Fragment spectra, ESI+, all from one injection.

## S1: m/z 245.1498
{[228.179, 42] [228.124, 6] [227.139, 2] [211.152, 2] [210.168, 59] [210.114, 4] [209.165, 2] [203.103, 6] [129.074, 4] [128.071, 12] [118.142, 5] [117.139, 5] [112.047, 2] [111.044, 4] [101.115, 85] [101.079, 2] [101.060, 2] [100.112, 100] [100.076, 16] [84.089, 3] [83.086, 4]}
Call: Composition C11H21N2O4+; not identified further. RT 1.2 min.

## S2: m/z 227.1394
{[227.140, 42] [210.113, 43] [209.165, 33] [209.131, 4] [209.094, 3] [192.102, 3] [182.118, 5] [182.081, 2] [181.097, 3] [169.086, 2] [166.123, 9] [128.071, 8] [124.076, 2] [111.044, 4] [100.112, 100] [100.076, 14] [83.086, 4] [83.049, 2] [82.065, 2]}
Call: Ion C11H19N2O3+, likely [M+H]+ of C11H18N2O3; structure open. Estimated probability 0.77. RT 1.3 min.
Peak assignments: 227.140: C11H19N2O3+ precursor | 210.113: C11H16NO3+ (loss of NH3) | 182.118: C10H16NO2+ (loss of CH3NO) | 166.123: C10H16NO+ (loss of CH3NO2) | 128.071: C6H10NO2+ (loss of C5H9NO) | 100.112: C6H14N+ (loss of C5H5NO3) | 100.076: C5H10NO+ (loss of C6H9NO2)

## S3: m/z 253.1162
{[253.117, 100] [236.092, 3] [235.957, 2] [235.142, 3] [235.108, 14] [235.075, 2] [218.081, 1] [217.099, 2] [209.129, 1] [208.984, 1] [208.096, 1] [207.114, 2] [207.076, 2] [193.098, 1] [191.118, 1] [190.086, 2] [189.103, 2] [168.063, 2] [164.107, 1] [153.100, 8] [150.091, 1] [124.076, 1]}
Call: Composition C10H18N2NaO4+; not identified further. Another ion of the same compound would help confirm this. RT 1.7 min.

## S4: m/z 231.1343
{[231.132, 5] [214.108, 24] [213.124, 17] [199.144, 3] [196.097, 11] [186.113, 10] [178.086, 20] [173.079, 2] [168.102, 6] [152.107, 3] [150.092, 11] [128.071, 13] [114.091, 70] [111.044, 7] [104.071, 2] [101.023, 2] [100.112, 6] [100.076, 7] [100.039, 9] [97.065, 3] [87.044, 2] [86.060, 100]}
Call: Ion C10H19N2O4+, likely [M+H]+ of C10H18N2O4; structure open. Likely class: Carboxylic acids and derivatives. This scan alone may not settle the call. Estimated probability 0.90. RT 1.7 min.
Peak assignments: 231.132: C10H19N2O4+ precursor | 214.108: C10H16NO4+ (loss of NH3) | 213.124: C10H17N2O3+ (loss of H2O) | 196.097: C10H14NO3+ (loss of H2O + NH3) | 186.113: C9H16NO3+ (loss of CH3NO) | 178.086: C10H12NO2+ (loss of 2 H2O + NH3) | 168.102: C9H14NO2+ (loss of CH5NO2) | 150.092: C9H12NO+ (loss of CH7NO3) | 128.071: C6H10NO2+ (loss of C4H9NO2) | 114.091: C6H12NO+ (loss of C4H7NO3) | 111.044: C6H7O2+ (loss of C4H12N2O2) | 100.112: C6H14N+ (loss of C4H5NO4) | 100.076: C5H10NO+ (loss of C5H9NO3) | 100.039: C4H6NO2+ (loss of C6H13NO2) | 86.060: C4H8NO+ (loss of C6H11NO3)

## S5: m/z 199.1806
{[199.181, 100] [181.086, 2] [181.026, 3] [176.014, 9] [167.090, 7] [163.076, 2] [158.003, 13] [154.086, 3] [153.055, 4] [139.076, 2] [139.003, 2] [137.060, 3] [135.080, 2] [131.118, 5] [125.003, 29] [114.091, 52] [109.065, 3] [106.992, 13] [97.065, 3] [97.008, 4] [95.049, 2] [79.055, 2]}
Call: Best ion formula, uncertain: C11H23N2O+. RT 2.0 min.

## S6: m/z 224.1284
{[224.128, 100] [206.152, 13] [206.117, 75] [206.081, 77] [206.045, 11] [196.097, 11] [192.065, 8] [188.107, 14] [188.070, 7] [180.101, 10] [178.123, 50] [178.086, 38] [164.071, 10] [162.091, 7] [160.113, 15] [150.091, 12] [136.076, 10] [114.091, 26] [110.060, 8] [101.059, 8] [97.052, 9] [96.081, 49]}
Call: Composition C12H18NO3+; not identified further. Estimated probability 1.00. RT 2.2 min.
Peak assignments: 224.128: C12H18NO3+ precursor | 206.117: C12H16NO2+ (loss of H2O) | 196.097: C10H14NO3+ (loss of C2H4) | 188.107: C12H14NO+ (loss of 2 H2O) | 178.123: C11H16NO+ (loss of CH2O2) | 178.086: C10H12NO2+ (loss of C2H6O) | 164.071: C9H10NO2+ (loss of C3H8O) | 162.091: C10H12NO+ (loss of C2H6O2) | 160.113: C11H14N+ (loss of CH2O2 + H2O) | 150.091: C9H12NO+ (loss of C3H6O2) | 136.076: C8H10NO+ (loss of C4H8O2) | 114.091: C6H12NO+ (loss of C6H6O2) | 110.060: C6H8NO+ (loss of C6H10O2) | 101.059: C5H9O2+ (loss of C7H9NO) | 96.081: C6H10N+ (loss of C6H8O3)

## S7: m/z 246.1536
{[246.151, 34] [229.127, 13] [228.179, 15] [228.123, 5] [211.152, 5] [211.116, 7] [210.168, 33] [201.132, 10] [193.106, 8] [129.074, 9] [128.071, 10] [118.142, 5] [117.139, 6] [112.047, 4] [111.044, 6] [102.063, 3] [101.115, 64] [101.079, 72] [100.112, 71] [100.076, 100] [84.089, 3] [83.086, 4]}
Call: Best ion formula, uncertain: C11H21N2O4+. The selected precursor is its M+1 isotope peak. RT 2.2 min.

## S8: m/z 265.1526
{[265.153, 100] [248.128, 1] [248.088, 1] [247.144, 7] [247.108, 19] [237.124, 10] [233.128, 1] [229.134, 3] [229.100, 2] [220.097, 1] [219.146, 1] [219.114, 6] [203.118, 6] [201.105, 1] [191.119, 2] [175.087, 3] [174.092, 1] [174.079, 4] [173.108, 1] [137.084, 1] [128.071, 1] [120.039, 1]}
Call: Composition C12H22N2NaO3+; not identified further. Another ion of the same compound would help confirm this. RT 3.0 min.

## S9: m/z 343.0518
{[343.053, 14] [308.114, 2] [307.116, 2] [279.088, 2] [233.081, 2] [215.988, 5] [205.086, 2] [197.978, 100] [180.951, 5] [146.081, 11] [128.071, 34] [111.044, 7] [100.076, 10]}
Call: Best ion formula, uncertain: C14H16ClN2O4S+. Estimated probability 0.57. RT 3.0 min.
Peak assignments: 343.053: C14H16ClN2O4S+ precursor | 215.988: C8H7ClNO2S+ (loss of C6H9NO2) | 197.978: C8H5ClNOS+ (loss of C6H11NO3) | 146.081: C6H12NO3+ (loss of C8H4ClNOS) | 128.071: C6H10NO2+ | 111.044: C6H7O2+ | 100.076: C5H10NO+
Possible structures for C14H15ClN2O4S [M+H]+ (probability): CC(C)C(NC(=O)Cn1c(=O)sc2cccc(Cl)c21)C(=O)O (in silico): 10% | not listed: 90%

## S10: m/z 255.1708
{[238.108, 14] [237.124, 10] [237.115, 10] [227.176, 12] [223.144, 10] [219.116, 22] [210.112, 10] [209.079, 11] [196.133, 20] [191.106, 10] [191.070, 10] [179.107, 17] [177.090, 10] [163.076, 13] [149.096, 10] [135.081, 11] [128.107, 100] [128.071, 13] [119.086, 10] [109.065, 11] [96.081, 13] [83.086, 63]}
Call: Losses from the precursor: CO to 227.176. Candidate ion formulas, none certain: C13H23N2O3+ 0.82. The first would be C13H22N2O3 as [M+H]+. Under C13H23N2O3+: main product ions: 227.176 C12H23N2O2+, 223.144 C12H19N2O2+, 210.112 C11H16NO3+, 196.133 C11H18NO2+, 191.106 C12H15O2+, 179.107 C11H15O2+, 163.076 C10H11O2+, 149.096 C10H13O+, 135.081 C9H11O+, 128.107 C7H14NO+, 128.071 C6H10NO2+, 119.086 C9H11+, 109.065 C7H9O+, 96.081 C6H10N+, 83.086 C6H11+. RT 3.1 min.

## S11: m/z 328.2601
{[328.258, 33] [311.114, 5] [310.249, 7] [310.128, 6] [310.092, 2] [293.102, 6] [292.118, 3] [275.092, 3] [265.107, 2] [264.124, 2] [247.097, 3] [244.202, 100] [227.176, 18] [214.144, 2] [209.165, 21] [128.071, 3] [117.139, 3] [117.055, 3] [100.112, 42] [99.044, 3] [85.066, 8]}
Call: Ion C17H34N3O3+, likely [M+H]+ of C17H33N3O3; structure open. Estimated probability 0.87. RT 3.2 min.
Peak assignments: 328.258: C17H34N3O3+ precursor | 310.249: C17H32N3O2+ (loss of H2O) | 244.202: C12H26N3O2+ (loss of C5H8O) | 227.176: C12H23N2O2+ (loss of C5H11NO) | 209.165: C12H21N2O+ (loss of C5H13NO2) | 100.112: C6H14N+

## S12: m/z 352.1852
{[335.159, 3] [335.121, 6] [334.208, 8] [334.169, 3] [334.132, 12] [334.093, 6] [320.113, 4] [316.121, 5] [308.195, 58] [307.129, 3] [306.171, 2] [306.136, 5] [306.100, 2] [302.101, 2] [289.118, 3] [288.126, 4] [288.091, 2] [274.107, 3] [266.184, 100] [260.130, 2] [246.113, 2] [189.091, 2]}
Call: Best ion formula, uncertain: C15H27N3NaO5+. Another ion of the same compound would help confirm this. Estimated probability 0.87. RT 3.2 min.
Peak assignments: 308.195: C14H27N3NaO3+ (loss of CO2) | 266.184: C12H25N3NaO2+ (loss of C3H2O3)

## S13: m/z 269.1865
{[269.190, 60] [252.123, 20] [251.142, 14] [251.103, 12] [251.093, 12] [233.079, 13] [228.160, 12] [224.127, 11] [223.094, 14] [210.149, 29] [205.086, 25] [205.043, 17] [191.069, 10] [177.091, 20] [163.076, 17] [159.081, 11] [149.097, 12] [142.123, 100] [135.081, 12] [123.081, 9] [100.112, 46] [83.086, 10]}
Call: Small ions: 142.123 C8H16NO+, 135.081 C9H11O+, 100.112 C6H14N+, 83.086 C6H11+. Candidate ion formulas, none certain: C14H25N2O3+ 0.26. RT 3.3 min.

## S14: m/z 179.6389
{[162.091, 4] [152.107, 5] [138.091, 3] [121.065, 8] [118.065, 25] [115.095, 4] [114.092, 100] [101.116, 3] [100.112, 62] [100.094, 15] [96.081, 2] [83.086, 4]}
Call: No annotation. RT 3.3 min.

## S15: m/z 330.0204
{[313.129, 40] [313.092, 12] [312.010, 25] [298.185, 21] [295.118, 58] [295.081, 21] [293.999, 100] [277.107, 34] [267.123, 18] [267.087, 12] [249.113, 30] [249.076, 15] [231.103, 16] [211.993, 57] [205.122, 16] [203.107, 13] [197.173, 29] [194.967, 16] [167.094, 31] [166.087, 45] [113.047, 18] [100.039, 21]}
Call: Losses from the precursor: H2O to 312.010, 2 H2O to 293.999. Small ions: 100.039 C4H6NO2+. RT 3.5 min.

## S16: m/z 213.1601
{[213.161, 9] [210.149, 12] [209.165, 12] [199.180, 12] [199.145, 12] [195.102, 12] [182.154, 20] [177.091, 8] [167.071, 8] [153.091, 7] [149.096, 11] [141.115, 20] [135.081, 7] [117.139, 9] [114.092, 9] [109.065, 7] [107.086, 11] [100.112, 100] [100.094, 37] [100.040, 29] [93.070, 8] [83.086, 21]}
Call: Best ion formula, uncertain: C11H21N2O2+. Likely class: Carboxylic acids and derivatives. Estimated probability 0.81. RT 3.5 min.
Peak assignments: 213.161: C11H21N2O2+ precursor | 199.145: C10H19N2O2+ (loss of CH2) | 153.091: C9H13O2+ (loss of C2H8N2) | 149.096: C10H13O+ (loss of CH8N2O) | 135.081: C9H11O+ (loss of C2H10N2O) | 117.139: C6H17N2+ (loss of C5H4O2) | 114.092: C6H12NO+ (loss of C5H9NO) | 109.065: C7H9O+ (loss of C4H12N2O) | 107.086: C8H11+ (loss of C3H10N2O2) | 100.112: C6H14N+ (loss of C5H7NO2) | 100.040: C4H6NO2+ (loss of C7H15N) | 93.070: C7H9+ (loss of C4H12N2O2) | 83.086: C6H11+ (loss of C5H10N2O2)

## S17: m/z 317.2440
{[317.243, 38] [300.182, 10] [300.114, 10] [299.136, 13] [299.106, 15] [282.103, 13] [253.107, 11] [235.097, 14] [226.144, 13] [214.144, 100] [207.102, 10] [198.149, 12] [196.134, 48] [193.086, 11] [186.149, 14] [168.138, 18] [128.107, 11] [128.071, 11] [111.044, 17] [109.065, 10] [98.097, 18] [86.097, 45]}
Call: Small ions: 168.138 C10H18NO+, 128.107 C7H14NO+, 128.071 C6H10NO2+, 111.044 C6H7O2+, 109.065 C7H9O+, 98.097 C6H12N+, 86.097 C5H12N+. Often a marker: 86.097 (leucine or isoleucine immonium); isomers are possible. Candidate ion formulas, none certain: C16H33N2O4+ 0.22. RT 3.6 min.

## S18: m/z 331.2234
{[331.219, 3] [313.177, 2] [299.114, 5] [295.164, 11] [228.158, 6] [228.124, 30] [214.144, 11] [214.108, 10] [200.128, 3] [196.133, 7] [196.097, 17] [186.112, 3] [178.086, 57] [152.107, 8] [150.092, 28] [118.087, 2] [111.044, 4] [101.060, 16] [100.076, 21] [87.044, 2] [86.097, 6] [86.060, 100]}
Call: Ion C16H31N2O5+, likely [M+H]+ of C16H30N2O5; structure open. Estimated probability 0.81. RT 3.6 min.
Peak assignments: 228.124: C11H18NO4+ (loss of C5H13NO) | 214.144: C11H20NO3+ (loss of C5H11NO2) | 214.108: C10H16NO4+ (loss of C6H15NO) | 196.133: C11H18NO2+ (loss of C5H13NO3) | 178.086: C10H12NO2+ (loss of C6H19NO3) | 152.107: C9H14NO+ (loss of C7H17NO4) | 150.092: C9H12NO+ (loss of C7H19NO4) | 111.044: C6H7O2+ | 101.060: C5H9O2+ | 100.076: C5H10NO+ | 86.097: C5H12N+ | 86.060: C4H8NO+

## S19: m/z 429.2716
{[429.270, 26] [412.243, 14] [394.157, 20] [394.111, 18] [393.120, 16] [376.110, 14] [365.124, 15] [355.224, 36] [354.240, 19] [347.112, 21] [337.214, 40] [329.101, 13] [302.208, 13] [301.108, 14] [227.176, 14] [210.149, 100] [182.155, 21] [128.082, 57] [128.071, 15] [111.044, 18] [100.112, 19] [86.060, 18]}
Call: Best ion formula, uncertain: C20H37N4O6+. Estimated probability 0.72. RT 3.6 min.
Peak assignments: 429.270: C20H37N4O6+ precursor | 355.224: C18H31N2O5+ (loss of C2H6N2O) | 354.240: C18H32N3O4+ (loss of C2H5NO2) | 337.214: C18H29N2O4+ (loss of C2H8N2O2) | 302.208: C14H28N3O4+ (loss of C6H9NO2) | 227.176: C12H23N2O2+ | 210.149: C12H20NO2+ | 182.155: C11H20NO+ | 128.082: C5H10N3O+ | 128.071: C6H10NO2+ | 111.044: C6H7O2+ | 100.112: C6H14N+ | 86.060: C4H8NO+

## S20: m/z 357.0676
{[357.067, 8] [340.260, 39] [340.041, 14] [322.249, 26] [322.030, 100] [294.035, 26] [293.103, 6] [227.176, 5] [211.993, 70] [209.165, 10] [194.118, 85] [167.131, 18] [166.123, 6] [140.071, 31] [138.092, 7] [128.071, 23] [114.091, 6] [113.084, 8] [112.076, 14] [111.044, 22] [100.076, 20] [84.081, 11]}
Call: Losses from the precursor: NH3 to 340.041, H2O + NH3 to 322.030. Candidate ion formulas, none certain: C15H18ClN2O4S+ 0.61; C14H18N2O5PS+ 0.23. The first would be C15H17ClN2O4S as [M+H]+. Under C15H18ClN2O4S+: main product ions: 340.041 C15H15ClNO4S+, 322.030 C15H13ClNO3S+, 294.035 C14H13ClNO2S+, 211.993 C9H7ClNOS+, 194.118 C11H16NO2+, 166.123 C10H16NO+, 140.071 C7H10NO2+, 138.092 C8H12NO+, 128.071 C6H10NO2+, 114.091 C6H12NO+, 112.076 C6H10NO+, 111.044 C6H7O2+, 100.076 C5H10NO+, 84.081 C5H10N+. RT 3.8 min.

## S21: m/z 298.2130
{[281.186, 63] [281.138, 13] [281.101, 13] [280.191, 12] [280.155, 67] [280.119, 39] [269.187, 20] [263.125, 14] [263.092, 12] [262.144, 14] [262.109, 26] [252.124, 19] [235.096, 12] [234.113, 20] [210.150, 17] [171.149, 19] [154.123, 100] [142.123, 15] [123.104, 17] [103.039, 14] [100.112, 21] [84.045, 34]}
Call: Best ion formula, uncertain: C15H28N3O3+. Estimated probability 0.57. RT 3.8 min.
Peak assignments: 281.186: C15H25N2O3+ (loss of NH3) | 269.187: C14H25N2O3+ (loss of CH3N) | 210.150: C12H20NO2+ (loss of C3H8N2O) | 171.149: C9H19N2O+ (loss of C6H9NO2) | 154.123: C9H16NO+ (loss of C6H12N2O2) | 142.123: C8H16NO+ (loss of C7H12N2O2) | 103.039: C4H7O3+ (loss of C11H21N3) | 100.112: C6H14N+ (loss of C9H14N2O3) | 84.045: C4H6NO+

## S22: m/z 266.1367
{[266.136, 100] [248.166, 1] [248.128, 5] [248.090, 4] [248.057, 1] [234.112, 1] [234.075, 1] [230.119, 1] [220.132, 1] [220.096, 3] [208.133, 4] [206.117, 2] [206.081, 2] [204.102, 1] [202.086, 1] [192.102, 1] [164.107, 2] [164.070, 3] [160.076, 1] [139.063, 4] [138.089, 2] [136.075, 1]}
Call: Best ion formula, uncertain: C12H21NNaO4+. Another ion of the same compound would help confirm this. Estimated probability 0.74. RT 3.8 min.
Peak assignments: 266.136: C12H21NNaO4+ precursor | 220.132: C11H19NNaO2+ (loss of CH2O2) | 208.133: C12H18NO2+ (loss of H3NaO2) | 206.117: C12H16NO2+ (loss of H5NaO2) | 192.102: C11H14NO2+ (loss of CH7NaO2) | 164.107: C10H14NO+ (loss of C2H7NaO3) | 164.070: C9H10NO2+ (loss of C3H11NaO2) | 160.076: C10H10NO+ (loss of C2H11NaO3) | 139.063: C7H9NO2+• | 138.089: C6H13NNaO+ (loss of C6H8O3) | 136.075: C8H10NO+ (loss of C4H11NaO3)

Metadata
Source given for the study: environmental samples
Acquired on: Q Exactive
Extract: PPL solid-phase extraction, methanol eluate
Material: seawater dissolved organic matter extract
Setting: dark incubation experiment
Study: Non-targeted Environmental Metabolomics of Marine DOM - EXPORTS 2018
